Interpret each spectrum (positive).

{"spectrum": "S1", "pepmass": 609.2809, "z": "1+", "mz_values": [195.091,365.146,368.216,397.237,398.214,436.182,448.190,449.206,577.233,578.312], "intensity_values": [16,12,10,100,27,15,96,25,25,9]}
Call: Tentatively Reserpine, COC(=O)C1C2CC3c4[nH]c5cc(OC)ccc5c4CCN3CC2CC(OC(=O)c2cc(OC)c(OC)c(OC)c2)C1OC (C33H40N2O9, [M+H]+). This scan alone may not settle the call. (p = 0.52). Elutes at 53.1 min. CE 35.
Candidates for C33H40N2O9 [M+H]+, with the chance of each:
  Reserpine, COC(=O)C1C2CC3c4[nH]c5cc(OC)ccc5c4CCN3CC2CC(OC(=O)c2cc(OC)c(OC)c(OC)c2)C1OC, p=0.52
  Methoserpidine, COC(=O)C1C2CC3c4[nH]c5ccc(OC)cc5c4CCN3CC2CC(OC(=O)c2cc(OC)c(OC)c(OC)c2)C1OC, p=0.15
  none of these, p=0.33
Fragment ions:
  449.206: C26H29N2O5+
  448.190: C30H26NO3+
  195.091: C13H11N2+

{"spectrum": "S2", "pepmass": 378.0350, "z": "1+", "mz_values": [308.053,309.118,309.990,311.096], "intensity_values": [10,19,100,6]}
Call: Likely inorganic or metal-containing ion. This scan alone may not settle the call. (p = 0.78). Elutes at 53.1 min. CE 35.

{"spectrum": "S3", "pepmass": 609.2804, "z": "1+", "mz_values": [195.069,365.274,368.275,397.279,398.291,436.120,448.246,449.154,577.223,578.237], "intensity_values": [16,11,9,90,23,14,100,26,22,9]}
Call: Tentatively Reserpine, COC(=O)C1C2CC3c4[nH]c5cc(OC)ccc5c4CCN3CC2CC(OC(=O)c2cc(OC)c(OC)c(OC)c2)C1OC (C33H40N2O9, [M+H]+). This scan alone may not settle the call. (p = 0.52). Elutes at 53.1 min. CE 35.
Candidates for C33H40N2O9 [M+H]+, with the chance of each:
  Reserpine, COC(=O)C1C2CC3c4[nH]c5cc(OC)ccc5c4CCN3CC2CC(OC(=O)c2cc(OC)c(OC)c(OC)c2)C1OC, p=0.52
  Methoserpidine, COC(=O)C1C2CC3c4[nH]c5ccc(OC)cc5c4CCN3CC2CC(OC(=O)c2cc(OC)c(OC)c(OC)c2)C1OC, p=0.15
  none of these, p=0.33
Fragment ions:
  578.237: C32H36NO9+ loss of CH5N
  449.154: C21H25N2O9+
  448.246: C28H34NO4+

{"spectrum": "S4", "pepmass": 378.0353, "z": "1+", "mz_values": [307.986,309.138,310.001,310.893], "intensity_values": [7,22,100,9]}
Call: Likely inorganic or metal-containing ion. This scan alone may not settle the call. (p = 0.78). Elutes at 53.1 min. CE 35.

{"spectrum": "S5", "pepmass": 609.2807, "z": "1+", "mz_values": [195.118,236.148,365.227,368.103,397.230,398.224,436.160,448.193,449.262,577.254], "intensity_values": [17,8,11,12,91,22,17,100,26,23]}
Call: Tentatively Reserpine, COC(=O)C1C2CC3c4[nH]c5cc(OC)ccc5c4CCN3CC2CC(OC(=O)c2cc(OC)c(OC)c(OC)c2)C1OC (C33H40N2O9, [M+H]+). This scan alone may not settle the call. (p = 0.52). Elutes at 53.2 min. CE 35.
Candidates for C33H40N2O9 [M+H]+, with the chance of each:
  Reserpine, COC(=O)C1C2CC3c4[nH]c5cc(OC)ccc5c4CCN3CC2CC(OC(=O)c2cc(OC)c(OC)c(OC)c2)C1OC, p=0.52
  Methoserpidine, COC(=O)C1C2CC3c4[nH]c5ccc(OC)cc5c4CCN3CC2CC(OC(=O)c2cc(OC)c(OC)c(OC)c2)C1OC, p=0.15
  none of these, p=0.33
Fragment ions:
  577.254: C32H37N2O8+ loss of CH4O
  436.160: C21H26NO9+
  236.148: C10H22NO5+
  195.118: C15H15+

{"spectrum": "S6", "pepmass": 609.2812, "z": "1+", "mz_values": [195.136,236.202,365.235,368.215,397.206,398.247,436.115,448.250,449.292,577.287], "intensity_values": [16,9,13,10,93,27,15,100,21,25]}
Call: Tentatively Reserpine, COC(=O)C1C2CC3c4[nH]c5cc(OC)ccc5c4CCN3CC2CC(OC(=O)c2cc(OC)c(OC)c(OC)c2)C1OC (C33H40N2O9, [M+H]+). (p = 0.57). Elutes at 53.2 min. CE 35.
Candidates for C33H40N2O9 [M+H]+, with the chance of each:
  Reserpine, COC(=O)C1C2CC3c4[nH]c5cc(OC)ccc5c4CCN3CC2CC(OC(=O)c2cc(OC)c(OC)c(OC)c2)C1OC, p=0.57
  none of these, p=0.43
Fragment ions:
  398.247: C28H32NO+
  236.202: C15H26NO+
  195.136: C12H19O2+

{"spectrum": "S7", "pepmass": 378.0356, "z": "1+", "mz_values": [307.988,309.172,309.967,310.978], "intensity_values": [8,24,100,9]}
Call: Likely inorganic or metal-containing ion. (p = 0.65). Elutes at 53.2 min. CE 35.

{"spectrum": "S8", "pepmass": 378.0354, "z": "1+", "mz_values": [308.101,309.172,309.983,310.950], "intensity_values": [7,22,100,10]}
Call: Likely inorganic or metal-containing ion. (p = 0.80). Elutes at 53.2 min. CE 35.

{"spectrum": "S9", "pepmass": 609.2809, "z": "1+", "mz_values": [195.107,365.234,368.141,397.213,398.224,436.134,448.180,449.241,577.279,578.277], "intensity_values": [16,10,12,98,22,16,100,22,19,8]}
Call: Tentatively Reserpine, COC(=O)C1C2CC3c4[nH]c5cc(OC)ccc5c4CCN3CC2CC(OC(=O)c2cc(OC)c(OC)c(OC)c2)C1OC (C33H40N2O9, [M+H]+). (p = 0.56). Elutes at 53.2 min. CE 35.
Candidates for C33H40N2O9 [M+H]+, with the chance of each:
  Reserpine, COC(=O)C1C2CC3c4[nH]c5cc(OC)ccc5c4CCN3CC2CC(OC(=O)c2cc(OC)c(OC)c(OC)c2)C1OC, p=0.56
  none of these, p=0.44
Fragment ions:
  448.180: C26H26NO6+
  365.234: C21H33O5+

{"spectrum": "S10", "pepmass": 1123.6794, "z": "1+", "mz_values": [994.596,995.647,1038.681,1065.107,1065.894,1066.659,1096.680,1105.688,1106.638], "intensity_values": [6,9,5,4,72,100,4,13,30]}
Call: Ion formula probably C60H92N8NaO11+. This scan alone may not settle the call. Elutes at 53.2 min. CE 35.

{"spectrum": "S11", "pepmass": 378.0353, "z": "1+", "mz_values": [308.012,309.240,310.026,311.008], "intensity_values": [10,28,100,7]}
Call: Likely inorganic or metal-containing ion. This scan alone may not settle the call. (p = 0.78). Elutes at 53.3 min. CE 35.

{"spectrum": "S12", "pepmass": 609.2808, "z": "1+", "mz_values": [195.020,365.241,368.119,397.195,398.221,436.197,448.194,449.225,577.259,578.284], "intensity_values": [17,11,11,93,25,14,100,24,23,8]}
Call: Tentatively Reserpine, COC(=O)C1C2CC3c4[nH]c5cc(OC)ccc5c4CCN3CC2CC(OC(=O)c2cc(OC)c(OC)c(OC)c2)C1OC (C33H40N2O9, [M+H]+). This scan alone may not settle the call. (p = 0.52). Elutes at 53.3 min. CE 35.
Candidates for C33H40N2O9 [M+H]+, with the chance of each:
  Reserpine, COC(=O)C1C2CC3c4[nH]c5cc(OC)ccc5c4CCN3CC2CC(OC(=O)c2cc(OC)c(OC)c(OC)c2)C1OC, p=0.52
  Methoserpidine, COC(=O)C1C2CC3c4[nH]c5ccc(OC)cc5c4CCN3CC2CC(OC(=O)c2cc(OC)c(OC)c(OC)c2)C1OC, p=0.13
  none of these, p=0.35
Fragment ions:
  577.259: C32H37N2O8+ loss of CH4O
  436.197: C22H30NO8+
  365.241: C20H33N2O4+

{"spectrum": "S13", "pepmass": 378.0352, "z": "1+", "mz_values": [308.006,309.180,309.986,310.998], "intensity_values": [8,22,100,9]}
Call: Likely inorganic or metal-containing ion. This scan alone may not settle the call. (p = 0.78). Elutes at 53.3 min. CE 35.

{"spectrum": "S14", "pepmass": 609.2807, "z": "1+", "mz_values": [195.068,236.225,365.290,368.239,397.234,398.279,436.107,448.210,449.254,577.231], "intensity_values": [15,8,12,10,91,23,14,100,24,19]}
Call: Tentatively Reserpine, COC(=O)C1C2CC3c4[nH]c5cc(OC)ccc5c4CCN3CC2CC(OC(=O)c2cc(OC)c(OC)c(OC)c2)C1OC (C33H40N2O9, [M+H]+). This scan alone may not settle the call. (p = 0.58). Elutes at 53.3 min. CE 35.
Candidates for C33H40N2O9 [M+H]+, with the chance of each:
  Reserpine, COC(=O)C1C2CC3c4[nH]c5cc(OC)ccc5c4CCN3CC2CC(OC(=O)c2cc(OC)c(OC)c(OC)c2)C1OC, p=0.58
  Methoserpidine, COC(=O)C1C2CC3c4[nH]c5ccc(OC)cc5c4CCN3CC2CC(OC(=O)c2cc(OC)c(OC)c(OC)c2)C1OC, p=0.17
  none of these, p=0.25
Fragment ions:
  448.210: C27H30NO5+
  436.107: C23H18NO8+
  368.239: C27H30N+

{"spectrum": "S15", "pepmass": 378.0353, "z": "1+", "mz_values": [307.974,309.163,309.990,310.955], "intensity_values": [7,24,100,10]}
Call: Likely inorganic or metal-containing ion. This scan alone may not settle the call. (p = 0.78). Elutes at 53.3 min. CE 35.

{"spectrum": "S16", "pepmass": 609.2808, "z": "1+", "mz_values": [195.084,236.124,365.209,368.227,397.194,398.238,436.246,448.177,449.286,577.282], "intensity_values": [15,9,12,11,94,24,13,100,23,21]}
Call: Tentatively Reserpine, COC(=O)C1C2CC3c4[nH]c5cc(OC)ccc5c4CCN3CC2CC(OC(=O)c2cc(OC)c(OC)c(OC)c2)C1OC (C33H40N2O9, [M+H]+). This scan alone may not settle the call. (p = 0.52). Elutes at 53.3 min. CE 35.
Candidates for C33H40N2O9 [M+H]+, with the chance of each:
  Reserpine, COC(=O)C1C2CC3c4[nH]c5cc(OC)ccc5c4CCN3CC2CC(OC(=O)c2cc(OC)c(OC)c(OC)c2)C1OC, p=0.52
  Methoserpidine, COC(=O)C1C2CC3c4[nH]c5ccc(OC)cc5c4CCN3CC2CC(OC(=O)c2cc(OC)c(OC)c(OC)c2)C1OC, p=0.13
  none of these, p=0.35
Fragment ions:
  448.177: C26H26NO6+
  436.246: C27H34NO4+

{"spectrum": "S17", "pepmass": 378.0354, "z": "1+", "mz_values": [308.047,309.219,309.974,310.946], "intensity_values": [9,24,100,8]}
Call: Likely inorganic or metal-containing ion. (p = 0.65). Elutes at 53.3 min. CE 35.

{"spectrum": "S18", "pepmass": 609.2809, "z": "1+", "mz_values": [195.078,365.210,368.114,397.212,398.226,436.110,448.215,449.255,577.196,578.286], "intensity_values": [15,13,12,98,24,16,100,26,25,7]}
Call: Tentatively Reserpine, COC(=O)C1C2CC3c4[nH]c5cc(OC)ccc5c4CCN3CC2CC(OC(=O)c2cc(OC)c(OC)c(OC)c2)C1OC (C33H40N2O9, [M+H]+). (p = 0.56). Elutes at 53.4 min. CE 35.
Candidates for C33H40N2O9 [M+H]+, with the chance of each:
  Reserpine, COC(=O)C1C2CC3c4[nH]c5cc(OC)ccc5c4CCN3CC2CC(OC(=O)c2cc(OC)c(OC)c(OC)c2)C1OC, p=0.56
  none of these, p=0.44
Fragment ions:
  397.212: C23H29N2O4+
  368.114: C20H18NO6+

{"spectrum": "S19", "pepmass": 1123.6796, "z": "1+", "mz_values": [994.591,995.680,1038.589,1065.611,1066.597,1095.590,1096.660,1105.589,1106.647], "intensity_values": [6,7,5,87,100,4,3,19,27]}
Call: Ion formula probably C60H92N8NaO11+. This scan alone may not settle the call. Some main peaks are unassigned, so the spectrum may be mixed. Elutes at 53.4 min. CE 35.

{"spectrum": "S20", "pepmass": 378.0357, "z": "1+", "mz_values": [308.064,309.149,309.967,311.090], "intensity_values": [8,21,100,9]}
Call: Likely inorganic or metal-containing ion. This scan alone may not settle the call. (p = 0.78). Elutes at 53.4 min. CE 35.

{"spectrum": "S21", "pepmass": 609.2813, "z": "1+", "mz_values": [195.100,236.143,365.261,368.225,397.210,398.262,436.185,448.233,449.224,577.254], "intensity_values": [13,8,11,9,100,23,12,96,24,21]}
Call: Ion formula probably C33H41N2O9+. (p = 0.65). Elutes at 53.4 min. CE 35.
Candidates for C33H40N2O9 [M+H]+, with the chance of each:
  Reserpine, COC(=O)C1C2CC3c4[nH]c5cc(OC)ccc5c4CCN3CC2CC(OC(=O)c2cc(OC)c(OC)c(OC)c2)C1OC, p=0.30
  Methoserpidine, COC(=O)C1C2CC3c4[nH]c5ccc(OC)cc5c4CCN3CC2CC(OC(=O)c2cc(OC)c(OC)c(OC)c2)C1OC, p=0.10
  none of these, p=0.60
Fragment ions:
  577.254: C32H37N2O8+ loss of CH4O
  449.224: C30H29N2O2+
  448.233: C24H34NO7+
  236.143: C17H18N+
  195.100: C11H15O3+

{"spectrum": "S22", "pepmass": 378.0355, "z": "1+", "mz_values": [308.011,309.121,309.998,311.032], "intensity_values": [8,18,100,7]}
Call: Likely inorganic or metal-containing ion. This scan alone may not settle the call. (p = 0.78). Elutes at 53.4 min. CE 35.

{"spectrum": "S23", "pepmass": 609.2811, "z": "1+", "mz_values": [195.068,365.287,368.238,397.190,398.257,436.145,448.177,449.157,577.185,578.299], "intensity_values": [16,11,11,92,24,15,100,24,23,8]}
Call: Tentatively Reserpine, COC(=O)C1C2CC3c4[nH]c5cc(OC)ccc5c4CCN3CC2CC(OC(=O)c2cc(OC)c(OC)c(OC)c2)C1OC (C33H40N2O9, [M+H]+). This scan alone may not settle the call. (p = 0.58). Elutes at 53.4 min. CE 35.
Candidates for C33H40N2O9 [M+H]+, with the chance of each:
  Reserpine, COC(=O)C1C2CC3c4[nH]c5cc(OC)ccc5c4CCN3CC2CC(OC(=O)c2cc(OC)c(OC)c(OC)c2)C1OC, p=0.58
  Methoserpidine, COC(=O)C1C2CC3c4[nH]c5ccc(OC)cc5c4CCN3CC2CC(OC(=O)c2cc(OC)c(OC)c(OC)c2)C1OC, p=0.04
  none of these, p=0.38
Fragment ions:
  448.177: C26H26NO6+
  397.190: C26H25N2O2+
  368.238: C27H30N+
  365.287: C26H37O+

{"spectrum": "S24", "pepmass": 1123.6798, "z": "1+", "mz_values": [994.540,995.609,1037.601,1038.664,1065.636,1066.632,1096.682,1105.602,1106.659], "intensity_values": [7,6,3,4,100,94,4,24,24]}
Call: Tentatively Aureobasidin A, CCC(C)C1NC(=O)C2CCCN2C(=O)C(Cc2ccccc2)N(C)C(=O)C(Cc2ccccc2)NC(=O)C(C(C)C)N(C)C(=O)C(C(C)CC)OC(=O)C(C(C)(C)O)N(C)C(=O)C(CC(C)C)NC(=O)C(C(C)C)N(C)C1=O or a related isomer (C60H92N8O11, [M+Na]+). (p = 0.70). Elutes at 53.4 min. CE 35.
Candidates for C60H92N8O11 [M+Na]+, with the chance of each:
  Aureobasidin A, CCC(C)C1NC(=O)C2CCCN2C(=O)C(Cc2ccccc2)N(C)C(=O)C(Cc2ccccc2)NC(=O)C(C(C)C)N(C)C(=O)C(C(C)CC)OC(=O)C(C(C)(C)O)N(C)C(=O)C(CC(C)C)NC(=O)C(C(C)C)N(C)C1=O, p=0.21
  none of these, p=0.79
Fragment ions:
  1106.659: C60H89N7NaO11+ loss of NH3

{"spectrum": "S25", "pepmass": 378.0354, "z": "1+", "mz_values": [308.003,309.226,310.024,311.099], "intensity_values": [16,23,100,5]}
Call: Likely inorganic or metal-containing ion. This scan alone may not settle the call. (p = 0.78). Elutes at 53.4 min. CE 35.

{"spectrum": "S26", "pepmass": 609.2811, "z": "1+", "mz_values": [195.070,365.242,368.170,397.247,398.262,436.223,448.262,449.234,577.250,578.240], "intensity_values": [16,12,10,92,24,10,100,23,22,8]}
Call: Tentatively Reserpine, COC(=O)C1C2CC3c4[nH]c5cc(OC)ccc5c4CCN3CC2CC(OC(=O)c2cc(OC)c(OC)c(OC)c2)C1OC (C33H40N2O9, [M+H]+). This scan alone may not settle the call. (p = 0.58). Elutes at 53.4 min. CE 35.
Candidates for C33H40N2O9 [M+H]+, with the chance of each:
  Reserpine, COC(=O)C1C2CC3c4[nH]c5cc(OC)ccc5c4CCN3CC2CC(OC(=O)c2cc(OC)c(OC)c(OC)c2)C1OC, p=0.58
  Methoserpidine, COC(=O)C1C2CC3c4[nH]c5ccc(OC)cc5c4CCN3CC2CC(OC(=O)c2cc(OC)c(OC)c(OC)c2)C1OC, p=0.17
  none of these, p=0.25
Fragment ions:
  578.240: C32H36NO9+ loss of CH5N
  577.250: C32H37N2O8+ loss of CH4O
  449.234: C28H33O5+
  448.262: C32H34NO+
  397.247: C24H33N2O3+
  368.170: C18H26NO7+
  365.242: C20H33N2O4+

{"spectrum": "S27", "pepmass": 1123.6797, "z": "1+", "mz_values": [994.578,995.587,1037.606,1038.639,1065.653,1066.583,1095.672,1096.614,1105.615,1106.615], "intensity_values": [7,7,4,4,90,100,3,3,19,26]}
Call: Ion formula probably C60H92N8NaO11+. This scan alone may not settle the call. Some main peaks are unassigned, so the spectrum may be mixed. Elutes at 53.5 min. CE 35.

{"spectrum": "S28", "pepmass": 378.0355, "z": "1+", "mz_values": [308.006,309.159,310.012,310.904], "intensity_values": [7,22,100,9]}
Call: Likely inorganic or metal-containing ion. This scan alone may not settle the call. (p = 0.78). Elutes at 53.5 min. CE 35.

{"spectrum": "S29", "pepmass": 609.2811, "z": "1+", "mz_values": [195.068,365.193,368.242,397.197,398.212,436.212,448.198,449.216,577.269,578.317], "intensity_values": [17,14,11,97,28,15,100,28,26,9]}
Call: Tentatively Reserpine, COC(=O)C1C2CC3c4[nH]c5cc(OC)ccc5c4CCN3CC2CC(OC(=O)c2cc(OC)c(OC)c(OC)c2)C1OC (C33H40N2O9, [M+H]+). (p = 0.62). Elutes at 53.5 min. CE 35.
Candidates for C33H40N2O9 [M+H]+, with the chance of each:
  Reserpine, COC(=O)C1C2CC3c4[nH]c5cc(OC)ccc5c4CCN3CC2CC(OC(=O)c2cc(OC)c(OC)c(OC)c2)C1OC, p=0.62
  Methoserpidine, COC(=O)C1C2CC3c4[nH]c5ccc(OC)cc5c4CCN3CC2CC(OC(=O)c2cc(OC)c(OC)c(OC)c2)C1OC, p=0.20
  none of these, p=0.18
Fragment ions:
  449.216: C24H33O8+
  448.198: C23H30NO8+
  436.212: C26H30NO5+
  398.212: C27H28NO2+
  368.242: C20H34NO5+

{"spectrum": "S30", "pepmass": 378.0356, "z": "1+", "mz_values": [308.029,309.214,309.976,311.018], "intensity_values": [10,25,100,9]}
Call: Likely inorganic or metal-containing ion. This scan alone may not settle the call. (p = 0.78). Elutes at 53.5 min. CE 35.

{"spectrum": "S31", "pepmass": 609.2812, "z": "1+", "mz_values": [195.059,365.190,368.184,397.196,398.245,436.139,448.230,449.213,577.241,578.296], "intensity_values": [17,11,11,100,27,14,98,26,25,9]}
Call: Tentatively Reserpine, COC(=O)C1C2CC3c4[nH]c5cc(OC)ccc5c4CCN3CC2CC(OC(=O)c2cc(OC)c(OC)c(OC)c2)C1OC (C33H40N2O9, [M+H]+). This scan alone may not settle the call. (p = 0.58). Elutes at 53.5 min. CE 35.
Candidates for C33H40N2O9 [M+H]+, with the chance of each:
  Reserpine, COC(=O)C1C2CC3c4[nH]c5cc(OC)ccc5c4CCN3CC2CC(OC(=O)c2cc(OC)c(OC)c(OC)c2)C1OC, p=0.58
  Methoserpidine, COC(=O)C1C2CC3c4[nH]c5ccc(OC)cc5c4CCN3CC2CC(OC(=O)c2cc(OC)c(OC)c(OC)c2)C1OC, p=0.04
  none of these, p=0.38
Fragment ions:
  436.139: C24H22NO7+
  368.184: C22H26NO4+
  195.059: C5H11N2O6+

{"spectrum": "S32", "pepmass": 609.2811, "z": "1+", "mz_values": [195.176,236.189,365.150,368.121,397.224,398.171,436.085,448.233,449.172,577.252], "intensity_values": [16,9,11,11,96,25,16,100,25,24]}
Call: Tentatively Reserpine, COC(=O)C1C2CC3c4[nH]c5cc(OC)ccc5c4CCN3CC2CC(OC(=O)c2cc(OC)c(OC)c(OC)c2)C1OC (C33H40N2O9, [M+H]+). This scan alone may not settle the call. (p = 0.52). Elutes at 53.5 min. CE 35.
Candidates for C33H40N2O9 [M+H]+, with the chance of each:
  Reserpine, COC(=O)C1C2CC3c4[nH]c5cc(OC)ccc5c4CCN3CC2CC(OC(=O)c2cc(OC)c(OC)c(OC)c2)C1OC, p=0.52
  Methoserpidine, COC(=O)C1C2CC3c4[nH]c5ccc(OC)cc5c4CCN3CC2CC(OC(=O)c2cc(OC)c(OC)c(OC)c2)C1OC, p=0.08
  none of these, p=0.40
Fragment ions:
  577.252: C32H37N2O8+ loss of CH4O
  448.233: C24H34NO7+
  365.150: C21H21N2O4+
  195.176: C13H23O+

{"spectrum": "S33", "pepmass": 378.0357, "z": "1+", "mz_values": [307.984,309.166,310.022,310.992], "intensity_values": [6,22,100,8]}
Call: Likely inorganic or metal-containing ion. This scan alone may not settle the call. (p = 0.78). Elutes at 53.6 min. CE 35.

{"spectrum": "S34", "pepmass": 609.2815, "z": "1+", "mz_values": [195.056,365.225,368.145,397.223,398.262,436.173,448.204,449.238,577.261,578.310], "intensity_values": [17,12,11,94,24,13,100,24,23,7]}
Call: Tentatively Reserpine, COC(=O)C1C2CC3c4[nH]c5cc(OC)ccc5c4CCN3CC2CC(OC(=O)c2cc(OC)c(OC)c(OC)c2)C1OC (C33H40N2O9, [M+H]+). (p = 0.62). Elutes at 53.6 min. CE 35.
Candidates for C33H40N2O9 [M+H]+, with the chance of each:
  Reserpine, COC(=O)C1C2CC3c4[nH]c5cc(OC)ccc5c4CCN3CC2CC(OC(=O)c2cc(OC)c(OC)c(OC)c2)C1OC, p=0.62
  Methoserpidine, COC(=O)C1C2CC3c4[nH]c5ccc(OC)cc5c4CCN3CC2CC(OC(=O)c2cc(OC)c(OC)c(OC)c2)C1OC, p=0.06
  none of these, p=0.32
Fragment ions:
  436.173: C25H26NO6+
  397.223: C21H33O7+
  195.056: C12H7N2O+

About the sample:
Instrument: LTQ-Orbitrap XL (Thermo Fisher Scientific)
Sample metadata: a blank or control run
Study: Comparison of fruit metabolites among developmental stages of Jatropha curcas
